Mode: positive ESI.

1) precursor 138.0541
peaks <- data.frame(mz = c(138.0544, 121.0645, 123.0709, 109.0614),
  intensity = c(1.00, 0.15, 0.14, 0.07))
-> Tentative composition C7H8NO2+. This scan alone may not settle the call. It comes off at 0.4 min.

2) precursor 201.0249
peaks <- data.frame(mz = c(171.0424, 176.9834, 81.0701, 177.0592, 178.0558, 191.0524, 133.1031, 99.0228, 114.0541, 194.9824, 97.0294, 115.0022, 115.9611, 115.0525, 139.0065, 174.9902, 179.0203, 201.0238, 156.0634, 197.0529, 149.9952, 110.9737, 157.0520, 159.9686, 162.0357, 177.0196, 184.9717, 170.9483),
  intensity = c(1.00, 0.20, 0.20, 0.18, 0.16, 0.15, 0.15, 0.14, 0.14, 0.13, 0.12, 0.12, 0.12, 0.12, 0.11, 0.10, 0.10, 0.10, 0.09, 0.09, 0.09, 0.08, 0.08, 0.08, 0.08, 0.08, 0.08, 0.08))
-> No annotation. It comes off at 0.6 min.

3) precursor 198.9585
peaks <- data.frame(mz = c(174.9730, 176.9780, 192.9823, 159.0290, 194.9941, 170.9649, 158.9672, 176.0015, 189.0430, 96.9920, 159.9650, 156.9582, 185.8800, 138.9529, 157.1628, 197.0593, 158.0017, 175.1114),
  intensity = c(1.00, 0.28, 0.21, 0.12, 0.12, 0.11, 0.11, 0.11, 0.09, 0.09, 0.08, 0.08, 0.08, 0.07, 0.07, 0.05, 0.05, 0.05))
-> Reads as inorganic or metal-containing ion. This scan alone may not settle the call. It comes off at 0.7 min.

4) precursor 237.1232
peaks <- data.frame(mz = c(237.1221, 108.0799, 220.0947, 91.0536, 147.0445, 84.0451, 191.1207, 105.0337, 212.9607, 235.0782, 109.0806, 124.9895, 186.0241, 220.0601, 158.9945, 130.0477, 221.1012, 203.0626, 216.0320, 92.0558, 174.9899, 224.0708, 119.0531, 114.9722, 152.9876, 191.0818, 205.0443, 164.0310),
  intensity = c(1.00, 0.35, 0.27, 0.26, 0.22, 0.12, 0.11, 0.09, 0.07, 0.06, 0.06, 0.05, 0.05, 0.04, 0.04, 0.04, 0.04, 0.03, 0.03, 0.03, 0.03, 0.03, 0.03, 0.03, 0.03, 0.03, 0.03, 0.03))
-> Ion C12H17N2O3+, likely [M+H]+ of C12H16N2O3; structure open. It comes off at 1.5 min.
Annotated peaks: 84.0451: C4H6NO+ | 91.0536: C7H7+ | 105.0337: C7H5O+ | 108.0799: C7H10N+ | 147.0445: C9H7O2+ (loss of C3H10N2O) | 191.0818: C10H11N2O2+ (loss of C2H6O) | 220.0947: C12H14NO3+ (loss of NH3) | 237.1221: precursor
Chance of each structure for C12H16N2O3 [M+H]+: 0.08 2-amino-5-(benzylamino)-5-oxopentanoic acid, NC(CCC(=O)NCc1ccccc1)C(=O)O (in silico) | 0.05 2-amino-5-(4-methylanilino)-5-oxopentanoic acid, Cc1ccc(NC(=O)CCC(N)C(=O)O)cc1 | 0.04 O-Desmethyl-lacosamide, CC(=O)NC(CO)C(=O)NCc1ccccc1 | 0.83 something else

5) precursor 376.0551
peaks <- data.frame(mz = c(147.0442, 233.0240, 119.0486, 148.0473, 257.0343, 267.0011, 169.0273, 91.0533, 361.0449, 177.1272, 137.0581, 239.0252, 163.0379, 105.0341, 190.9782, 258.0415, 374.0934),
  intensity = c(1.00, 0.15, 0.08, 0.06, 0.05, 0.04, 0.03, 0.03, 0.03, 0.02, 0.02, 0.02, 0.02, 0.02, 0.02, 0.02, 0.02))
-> No annotation. It comes off at 1.5 min.

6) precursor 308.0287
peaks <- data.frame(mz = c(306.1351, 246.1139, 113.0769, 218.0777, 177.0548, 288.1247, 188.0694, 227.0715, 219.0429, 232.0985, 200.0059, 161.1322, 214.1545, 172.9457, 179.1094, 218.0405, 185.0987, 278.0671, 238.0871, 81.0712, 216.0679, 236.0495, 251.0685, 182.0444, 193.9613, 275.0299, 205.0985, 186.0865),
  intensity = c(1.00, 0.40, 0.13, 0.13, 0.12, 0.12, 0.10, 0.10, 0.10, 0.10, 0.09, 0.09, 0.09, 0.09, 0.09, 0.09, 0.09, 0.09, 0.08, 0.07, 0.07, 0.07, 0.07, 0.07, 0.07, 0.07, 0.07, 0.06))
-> Fragments with one fitting formula: 81.0712 C6H9+. It comes off at 1.5 min.

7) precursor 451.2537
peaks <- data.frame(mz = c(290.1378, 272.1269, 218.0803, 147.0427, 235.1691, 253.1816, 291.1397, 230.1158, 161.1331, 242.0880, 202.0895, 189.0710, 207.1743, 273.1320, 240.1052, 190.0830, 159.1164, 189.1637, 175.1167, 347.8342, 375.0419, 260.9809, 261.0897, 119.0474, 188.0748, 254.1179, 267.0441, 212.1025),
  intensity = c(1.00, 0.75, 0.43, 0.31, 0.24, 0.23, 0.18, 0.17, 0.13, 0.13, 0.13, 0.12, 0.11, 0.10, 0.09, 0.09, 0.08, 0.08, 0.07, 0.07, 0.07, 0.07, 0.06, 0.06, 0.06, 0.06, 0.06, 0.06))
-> Fragments with one fitting formula: 161.1331 C12H17+, 159.1164 C12H15+. It comes off at 1.6 min.

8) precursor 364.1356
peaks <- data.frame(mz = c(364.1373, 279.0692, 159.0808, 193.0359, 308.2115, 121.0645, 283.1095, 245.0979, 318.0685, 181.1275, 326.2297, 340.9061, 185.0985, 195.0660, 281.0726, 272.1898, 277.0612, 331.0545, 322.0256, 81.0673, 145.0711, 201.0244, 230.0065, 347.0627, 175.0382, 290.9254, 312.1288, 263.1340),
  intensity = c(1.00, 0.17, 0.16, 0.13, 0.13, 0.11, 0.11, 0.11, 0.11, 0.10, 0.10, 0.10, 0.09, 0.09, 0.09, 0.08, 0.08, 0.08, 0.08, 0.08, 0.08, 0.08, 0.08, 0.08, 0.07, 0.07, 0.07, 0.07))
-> Tentative composition C16H23NNaO7+. This ion alone may not settle the call. It comes off at 1.8 min.

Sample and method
Organism or sample type: Citrus sinensis
MS platform: maXis 4G
Preparation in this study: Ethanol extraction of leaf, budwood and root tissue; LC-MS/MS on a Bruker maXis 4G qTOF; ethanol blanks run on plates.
Strain: Hamlin scion
Genotype: rootstock Swingle
Disease rating: 5
Setting: orchard grove
Material: Roots
Extract: ethanol
Health: Sick
Study: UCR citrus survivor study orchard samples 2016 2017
